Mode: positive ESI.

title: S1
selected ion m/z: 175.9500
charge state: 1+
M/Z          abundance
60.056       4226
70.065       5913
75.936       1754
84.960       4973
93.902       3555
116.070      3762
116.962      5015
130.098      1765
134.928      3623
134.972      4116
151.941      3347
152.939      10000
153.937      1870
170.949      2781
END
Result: Likely inorganic or metal-containing ion. Estimated probability 0.80. It comes off at 0.3 min.

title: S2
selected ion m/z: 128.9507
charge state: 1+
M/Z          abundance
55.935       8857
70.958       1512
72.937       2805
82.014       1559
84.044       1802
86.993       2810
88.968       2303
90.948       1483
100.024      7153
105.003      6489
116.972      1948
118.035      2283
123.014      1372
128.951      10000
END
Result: Probably not a sample metabolite as such: iron adduct ion, FeC2H3NO2+. A better scan would help confirm this. Estimated probability 0.95. It comes off at 0.3 min.

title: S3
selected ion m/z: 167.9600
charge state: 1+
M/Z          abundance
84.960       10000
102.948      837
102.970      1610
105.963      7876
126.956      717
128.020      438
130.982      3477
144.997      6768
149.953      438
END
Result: Likely inorganic or metal-containing ion. Estimated probability 0.80. It comes off at 0.3 min.

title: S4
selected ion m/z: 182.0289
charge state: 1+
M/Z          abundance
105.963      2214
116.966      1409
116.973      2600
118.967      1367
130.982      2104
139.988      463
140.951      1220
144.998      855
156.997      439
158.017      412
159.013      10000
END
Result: Likely inorganic or metal-containing ion. Estimated probability 0.80. It comes off at 0.3 min.

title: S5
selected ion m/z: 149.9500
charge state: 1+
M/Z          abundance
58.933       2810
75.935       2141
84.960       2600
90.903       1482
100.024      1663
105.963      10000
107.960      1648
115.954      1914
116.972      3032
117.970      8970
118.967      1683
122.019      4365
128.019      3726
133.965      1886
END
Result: Likely inorganic or metal-containing ion. Estimated probability 0.80. It comes off at 0.3 min.

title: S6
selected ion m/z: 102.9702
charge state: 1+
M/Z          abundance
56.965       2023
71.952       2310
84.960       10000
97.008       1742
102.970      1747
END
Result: Likely inorganic or metal-containing ion. Estimated probability 0.80. It comes off at 0.3 min.

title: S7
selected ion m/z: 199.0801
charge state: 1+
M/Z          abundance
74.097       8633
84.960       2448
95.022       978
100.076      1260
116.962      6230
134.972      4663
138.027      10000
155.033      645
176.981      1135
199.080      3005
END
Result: Unassigned. It comes off at 0.4 min.

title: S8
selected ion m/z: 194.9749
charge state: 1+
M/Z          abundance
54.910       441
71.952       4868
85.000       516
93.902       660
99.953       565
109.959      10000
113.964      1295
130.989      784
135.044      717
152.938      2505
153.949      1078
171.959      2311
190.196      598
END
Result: Likely inorganic or metal-containing ion. Estimated probability 0.80. It comes off at 0.3 min.

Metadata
Instrument: Q Exactive
Study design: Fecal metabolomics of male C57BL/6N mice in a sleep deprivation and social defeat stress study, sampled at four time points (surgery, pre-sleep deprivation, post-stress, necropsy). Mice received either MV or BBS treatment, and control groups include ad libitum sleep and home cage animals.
This injection: method: C18 reverse phase, positive mode, Q Exactive; run type: standard; material: six sulfonamide standard mix
Dataset: ONR Primary - Stool
MassIVE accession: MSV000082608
